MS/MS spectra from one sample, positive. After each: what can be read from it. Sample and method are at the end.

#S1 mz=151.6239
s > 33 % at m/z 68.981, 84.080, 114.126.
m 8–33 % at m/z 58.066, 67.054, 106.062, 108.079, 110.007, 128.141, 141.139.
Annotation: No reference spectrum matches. Formula: undetermined. It comes off at 15 s.

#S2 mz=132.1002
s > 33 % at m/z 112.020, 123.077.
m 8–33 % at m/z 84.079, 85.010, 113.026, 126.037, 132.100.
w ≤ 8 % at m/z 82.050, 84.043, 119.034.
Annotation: Ion C6H14NO2+, likely [M+H]+ of C6H13NO2; structure open. Much of the strong signal is not assigned to this ion. It comes off at 16 s.

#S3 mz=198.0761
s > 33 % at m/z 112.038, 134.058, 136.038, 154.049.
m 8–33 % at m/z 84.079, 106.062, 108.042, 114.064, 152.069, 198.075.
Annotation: Ion formula C9H12NO4+; adduct and structure open. A better scan would help confirm this. (p = 0.91). It comes off at 20 s.

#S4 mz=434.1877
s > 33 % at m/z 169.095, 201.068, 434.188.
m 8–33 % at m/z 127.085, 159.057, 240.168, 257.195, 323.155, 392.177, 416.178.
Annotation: Ion C17H32N5O4S2+, likely [M+H]+ of C17H31N5O4S2; structure open. A better scan would help confirm this. (p = 0.80). It comes off at 24 s.

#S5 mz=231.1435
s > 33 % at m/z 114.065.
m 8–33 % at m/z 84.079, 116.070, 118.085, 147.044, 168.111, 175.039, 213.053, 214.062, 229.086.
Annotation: Ion C9H19N4O3+, likely [M+H]+ of C9H18N4O3; structure open. Class: Carboxylic acids and derivatives. (p = 0.73). It comes off at 29 s.
Ranked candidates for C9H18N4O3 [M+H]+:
  CC(C)C(NC(=O)CN(C)C(=N)N)C(=O)O: 0.43
  CC(NC(=N)N)C(=O)NC(C(=O)O)C(C)C (in silico): 0.06
  something else: 0.51

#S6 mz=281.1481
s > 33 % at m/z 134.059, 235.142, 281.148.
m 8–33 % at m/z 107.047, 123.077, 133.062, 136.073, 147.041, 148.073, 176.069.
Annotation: Ion C14H21N2O4+, likely [M+H]+ of C14H20N2O4; structure open. Class: Carboxylic acids and derivatives. (p = 0.79). It comes off at 38 s.
Ranked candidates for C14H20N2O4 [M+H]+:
  CCCNCC(=O)NC(Cc1ccc(O)cc1)C(=O)O: 0.11
  CC(C)NCC(=O)NC(Cc1ccc(O)cc1)C(=O)O: 0.08
  2-(5-aminopentanoylamino)-3-(4-hydroxyphenyl)propanoic acid, NCCCCC(=O)NC(Cc1ccc(O)cc1)C(=O)O: 0.07
  something else: 0.74

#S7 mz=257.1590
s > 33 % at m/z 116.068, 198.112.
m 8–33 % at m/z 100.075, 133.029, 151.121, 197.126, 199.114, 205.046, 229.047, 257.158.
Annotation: Ion C11H21N4O3+, likely [M+H]+ of C11H20N4O3; structure open. (p = 0.71). It comes off at 40 s.
Ranked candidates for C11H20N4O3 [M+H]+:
  NC(N)=NCCCCC(=O)N1CCCC1C(=O)O (in silico): 0.17
  something else: 0.83

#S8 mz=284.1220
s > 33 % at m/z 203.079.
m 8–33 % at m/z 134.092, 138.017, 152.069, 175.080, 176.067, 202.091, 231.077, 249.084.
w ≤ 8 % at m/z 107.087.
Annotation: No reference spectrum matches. Formula candidates: C12H18N3O5+ (83% of fragment height). The first would be C12H17N3O5 as [M+H]+. Mass differences fit H2O + NH3 to 249.084. It comes off at 45 s.

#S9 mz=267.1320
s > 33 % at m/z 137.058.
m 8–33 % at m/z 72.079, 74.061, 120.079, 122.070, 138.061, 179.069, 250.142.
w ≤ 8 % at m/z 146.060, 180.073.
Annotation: Ion formula probably C13H19N2O4+. Class: Carboxylic acids and derivatives. A better scan would help confirm this. (p = 0.69). It comes off at 56 s.

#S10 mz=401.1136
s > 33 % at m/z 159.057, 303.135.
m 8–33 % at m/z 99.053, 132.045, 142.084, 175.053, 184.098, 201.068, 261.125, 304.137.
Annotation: Tentatively S-acetylphosphopantotheine, CC(=O)SCCNC(=O)CCNC(=O)C(O)C(C)(C)COP(=O)(O)O (C13H25N2O8PS, [M+H]+). Class: Carboxylic acids and derivatives. A better scan would help confirm this. (p = 0.64). It comes off at 81 s.
Ranked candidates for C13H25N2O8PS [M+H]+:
  S-acetylphosphopantotheine, CC(=O)SCCNC(=O)CCNC(=O)C(O)C(C)(C)COP(=O)(O)O: 0.64
  something else: 0.36

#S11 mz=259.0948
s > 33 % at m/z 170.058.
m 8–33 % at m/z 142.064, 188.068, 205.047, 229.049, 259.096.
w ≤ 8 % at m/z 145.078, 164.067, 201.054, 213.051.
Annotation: Reads as calcium adduct ion (CaC9H19N2O4+). (p = 0.66). It comes off at 83 s.

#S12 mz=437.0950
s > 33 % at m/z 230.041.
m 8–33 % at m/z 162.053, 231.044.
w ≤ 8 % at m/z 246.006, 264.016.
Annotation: Ion formula probably C20H18N2NaO8+. (p = 0.87). It comes off at 93 s.

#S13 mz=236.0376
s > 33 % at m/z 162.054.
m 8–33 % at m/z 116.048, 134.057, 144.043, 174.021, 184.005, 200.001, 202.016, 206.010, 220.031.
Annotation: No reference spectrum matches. Formula candidates: C11H10NO3S+ (53% of fragment height). The first would be C11H9NO3S as [M+H]+. It comes off at 93 s.

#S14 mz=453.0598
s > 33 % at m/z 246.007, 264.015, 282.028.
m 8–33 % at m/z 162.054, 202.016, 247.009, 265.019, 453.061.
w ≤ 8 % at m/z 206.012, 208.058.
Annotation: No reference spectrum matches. Formula candidates: C18H17N2O10S+ (100% of fragment height). It comes off at 96 s.

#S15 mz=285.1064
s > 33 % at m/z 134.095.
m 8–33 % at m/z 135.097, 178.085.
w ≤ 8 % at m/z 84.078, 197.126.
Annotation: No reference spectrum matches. Formula candidates: C12H17N2O6+ (79% of fragment height). It comes off at 110 s.

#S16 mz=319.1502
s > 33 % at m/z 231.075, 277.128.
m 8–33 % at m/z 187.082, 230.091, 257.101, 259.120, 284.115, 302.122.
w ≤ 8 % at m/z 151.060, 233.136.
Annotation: Ion C14H19N6O3+, likely [M+H]+ of C14H18N6O3; structure open. (p = 0.75). It comes off at 126 s.

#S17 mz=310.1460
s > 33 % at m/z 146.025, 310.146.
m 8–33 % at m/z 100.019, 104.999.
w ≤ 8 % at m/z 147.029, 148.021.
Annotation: Ion formula probably C16H24NO3S+. (p = 0.56). It comes off at 136 s.
Ranked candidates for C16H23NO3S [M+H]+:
  CCC(C)(C)c1ccc(OCC2NC(C(=O)O)CS2)cc1: 0.10
  Cc1ccc(C(C)(C)C)c(OCC2NC(C(=O)O)CS2)c1: 0.08
  something else: 0.82

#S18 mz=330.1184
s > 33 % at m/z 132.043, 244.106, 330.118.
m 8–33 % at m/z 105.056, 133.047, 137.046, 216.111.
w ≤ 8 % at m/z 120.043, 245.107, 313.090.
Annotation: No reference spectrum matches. Formula: undetermined. It comes off at 146 s.

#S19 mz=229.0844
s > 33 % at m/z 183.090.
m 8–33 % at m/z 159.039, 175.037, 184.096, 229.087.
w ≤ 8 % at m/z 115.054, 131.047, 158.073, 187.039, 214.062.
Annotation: Ion formula C14H13O3+; adduct and structure open. A better scan would help confirm this. Much of the strong signal is not assigned to this ion. It comes off at 148 s.

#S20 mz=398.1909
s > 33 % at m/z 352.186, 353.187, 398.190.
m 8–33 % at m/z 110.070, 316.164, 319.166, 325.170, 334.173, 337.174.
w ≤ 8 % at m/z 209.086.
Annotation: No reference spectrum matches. Formula candidates: C18H28N3O7+ (91% of fragment height). The first would be C18H27N3O7 as [M+H]+. Mass differences fit CH2O2 to 352.186, CH2O2 + H2O to 334.173. It comes off at 150 s.

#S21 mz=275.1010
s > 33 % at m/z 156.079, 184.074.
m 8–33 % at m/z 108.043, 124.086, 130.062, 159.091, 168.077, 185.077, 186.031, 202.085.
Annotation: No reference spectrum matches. Formula candidates: C14H15N2O4+ (93% of fragment height). The first would be C14H14N2O4 as [M+H]+. It comes off at 156 s.

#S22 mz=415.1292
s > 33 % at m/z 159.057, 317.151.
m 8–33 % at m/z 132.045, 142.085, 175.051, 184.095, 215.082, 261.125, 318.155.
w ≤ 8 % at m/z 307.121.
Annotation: [M+H]+ of C14H27N2O8PS, probably CCC(=O)SCCNC(=O)CCNC(=O)C(O)C(C)(C)COP(=O)(O)O. Class: Carboxylic acids and derivatives. (p = 0.73). It comes off at 157 s.
Ranked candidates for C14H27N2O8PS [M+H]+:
  CCC(=O)SCCNC(=O)CCNC(=O)C(O)C(C)(C)COP(=O)(O)O: 0.73
  something else: 0.27

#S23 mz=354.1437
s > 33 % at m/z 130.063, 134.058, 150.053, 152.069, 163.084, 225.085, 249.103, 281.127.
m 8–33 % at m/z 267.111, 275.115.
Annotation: Ion C19H20N3O4+, likely [M+H]+ of C19H19N3O4; structure open. (p = 0.86). It comes off at 165 s.
Ranked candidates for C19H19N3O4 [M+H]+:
  Cc1ncc(CO)c(C2NC(C(=O)O)Cc3c2[nH]c2ccccc32)c1O: 0.46
  Cc1ncc(CO)c(C=NC(Cc2c[nH]c3ccccc23)C(=O)O)c1O: 0.09
  O=C(O)C1=CC(=CC=NC(Cc2c[nH]c3ccccc23)C(=O)O)CCN1: 0.03
  something else: 0.42

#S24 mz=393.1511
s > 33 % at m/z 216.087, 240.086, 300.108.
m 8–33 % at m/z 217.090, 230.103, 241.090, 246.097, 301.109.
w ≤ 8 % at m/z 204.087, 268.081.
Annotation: Tentatively COC(=O)NC(C(=O)OC)C(O)Cc1c(C)nc2n(C)c3nc[nH]c3c(=O)n12 (C16H20N6O6, [M+H]+). Class: Carboxylic acids and derivatives. (p = 0.66). It comes off at 167 s.
Ranked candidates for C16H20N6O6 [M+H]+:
  COC(=O)NC(C(=O)OC)C(O)Cc1c(C)nc2n(C)c3nc[nH]c3c(=O)n12: 0.66
  COC(=O)NC(CC(O)c1c(C)nc2n(C)c3nc[nH]c3c(=O)n12)C(=O)OC (in silico): 0.03
  something else: 0.31

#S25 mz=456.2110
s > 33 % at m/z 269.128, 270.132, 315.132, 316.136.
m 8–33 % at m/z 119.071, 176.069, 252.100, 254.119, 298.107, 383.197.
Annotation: [M+H]+ of C24H29N3O6; a weak lead is Renieramide, CC(C)CC1NC(=O)C(N)Cc2ccc(O)c(c2)Oc2ccc(cc2)CC(C(=O)O)NC1=O or something close to it. Class: Carboxylic acids and derivatives. (p = 0.51). It comes off at 170 s.
Ranked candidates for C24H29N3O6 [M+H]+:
  Renieramide, CC(C)CC1NC(=O)C(N)Cc2ccc(O)c(c2)Oc2ccc(cc2)CC(C(=O)O)NC1=O: 0.35
  CCC(C)C1NC(=O)C(N)Cc2ccc(O)c(c2)Oc2ccc(cc2)CC(C(=O)O)NC1=O (in silico): 0.07
  something else: 0.58

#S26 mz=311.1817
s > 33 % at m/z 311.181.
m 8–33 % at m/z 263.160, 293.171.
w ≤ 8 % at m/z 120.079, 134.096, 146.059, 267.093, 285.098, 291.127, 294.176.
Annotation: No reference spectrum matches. Formula: undetermined. Mass differences fit H2O to 293.171. It comes off at 172 s.

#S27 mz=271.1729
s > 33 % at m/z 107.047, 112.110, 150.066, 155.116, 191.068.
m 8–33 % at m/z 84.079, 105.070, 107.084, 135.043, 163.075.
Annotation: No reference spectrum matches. Formula: undetermined. Small ions: 112.110 C7H14N+, 84.079 C5H10N+. Often a marker: 84.079 (lysine or pipecolate immonium); isomers are possible. It comes off at 173 s.

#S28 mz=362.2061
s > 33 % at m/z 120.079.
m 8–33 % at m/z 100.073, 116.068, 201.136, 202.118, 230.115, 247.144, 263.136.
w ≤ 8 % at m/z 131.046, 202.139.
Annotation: [M+H]+ of C19H27N3O4; a weak lead is Val-Phe-Pro, CC(C)C(N)C(=O)NC(Cc1ccccc1)C(=O)N1CCCC1C(=O)O or something close to it. Class: Carboxylic acids and derivatives. (p = 0.52). It comes off at 178 s.
Ranked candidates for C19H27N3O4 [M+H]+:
  Val-Phe-Pro, CC(C)C(N)C(=O)NC(Cc1ccccc1)C(=O)N1CCCC1C(=O)O: 0.07
  Phe-Val-Pro, CC(C)C(NC(=O)C(N)Cc1ccccc1)C(=O)N1CCCC1C(=O)O: 0.05
  something else: 0.88

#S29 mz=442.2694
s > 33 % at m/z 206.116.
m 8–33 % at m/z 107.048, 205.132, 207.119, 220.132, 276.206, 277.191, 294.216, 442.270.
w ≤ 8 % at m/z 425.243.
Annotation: Ion C25H36N3O4+, likely [M+H]+ of C25H35N3O4; structure open. Class: Phenols. (p = 0.87). It comes off at 185 s.
Ranked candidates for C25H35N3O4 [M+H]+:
  NCCCCN(CCCNC(=O)CCc1ccc(O)cc1)C(=O)CCc1ccc(O)cc1 (in silico): 0.11
  O=C(CCc1ccc(O)cc1)NCCCCNCCCNC(=O)CCc1ccc(O)cc1 (in silico): 0.05
  something else: 0.84

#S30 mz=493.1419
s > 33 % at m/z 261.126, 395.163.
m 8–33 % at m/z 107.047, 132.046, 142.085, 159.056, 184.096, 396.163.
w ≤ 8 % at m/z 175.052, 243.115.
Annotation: Ion C19H30N2O9PS+, likely [M+H]+ of C19H29N2O9PS; structure open. Class: Carboxylic acids and derivatives. (p = 0.84). It comes off at 186 s.
Ranked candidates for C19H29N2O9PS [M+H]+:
  CC(C)(COP(=O)(O)O)C(O)C(=O)NCCC(=O)NCCSC(=O)Cc1ccc(O)cc1 (in silico): 0.19
  something else: 0.81

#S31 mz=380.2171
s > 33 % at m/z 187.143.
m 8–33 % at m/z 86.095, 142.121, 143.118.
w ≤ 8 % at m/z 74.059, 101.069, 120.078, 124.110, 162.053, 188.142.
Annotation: [M+H]+ of C19H29N3O5; a weak lead is Thr-Ile-Phe, CCC(C)C(NC(=O)C(N)C(C)O)C(=O)NC(Cc1ccccc1)C(=O)O or something close to it. Class: Polypeptides. (p = 0.52). It comes off at 186 s.
Ranked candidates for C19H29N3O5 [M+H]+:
  Thr-Ile-Phe, CCC(C)C(NC(=O)C(N)C(C)O)C(=O)NC(Cc1ccccc1)C(=O)O: 0.44
  Thr-Leu-Phe, CC(C)CC(NC(=O)C(N)C(C)O)C(=O)NC(Cc1ccccc1)C(=O)O: 0.07
  something else: 0.49

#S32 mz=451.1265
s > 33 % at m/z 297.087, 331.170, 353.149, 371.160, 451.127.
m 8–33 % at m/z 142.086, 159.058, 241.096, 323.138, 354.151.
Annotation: Ion C15H29N2NaO8PS+, likely [M+Na]+ of C15H29N2O8PS; structure open. Class: Carboxylic acids and derivatives. (p = 0.89). It comes off at 188 s.
Ranked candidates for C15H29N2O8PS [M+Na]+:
  butanoyl-4'-phosphopantetheine, CCCC(=O)SCCNC(=O)CCNC(=O)C(O)C(C)(C)COP(=O)(O)O: 0.41
  CC(C)C(=O)SCCNC(=O)CCNC(=O)C(O)C(C)(C)COP(=O)(O)O (in silico): 0.04
  something else: 0.55

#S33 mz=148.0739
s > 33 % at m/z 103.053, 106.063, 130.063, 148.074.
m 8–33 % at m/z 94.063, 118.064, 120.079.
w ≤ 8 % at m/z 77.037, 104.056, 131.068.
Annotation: [M+H]+ of C9H9NO, probably O=C1CCc2ccccc2N1. Class: Quinolines and derivatives. (p = 0.82). It comes off at 190 s.
Ranked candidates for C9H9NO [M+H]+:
  O=C1CCc2ccccc2N1: 0.82
  something else: 0.18

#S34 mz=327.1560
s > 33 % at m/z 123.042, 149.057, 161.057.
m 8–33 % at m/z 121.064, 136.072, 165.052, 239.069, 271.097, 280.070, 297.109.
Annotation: Ion C20H23O4+, likely [M+H]+ of C20H22O4; structure open. (p = 0.74). It comes off at 191 s.
Ranked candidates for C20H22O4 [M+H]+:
  kazinol U, CC(C)=CCc1c(C2CCc3ccc(O)cc3O2)ccc(O)c1O: 0.18
  Preglabridin, CC(C)=CCc1c(O)ccc2c1OCC(c1ccc(O)cc1O)C2: 0.05
  CC(C)=CCc1c(O)ccc(C2COc3cc(O)ccc3C2)c1O: 0.04
  something else: 0.73

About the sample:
Organism or sample type: Mus musculus
MS platform: maXis
This injection: treatment: Salmonella infection; sex: female; time: day 10; method: C18 reverse phase, positive ESI, Bruker maXis Impact; health: healthy; material: feces; extract: 50% methanol
Data set: SEED - Mouse Fecal Samples
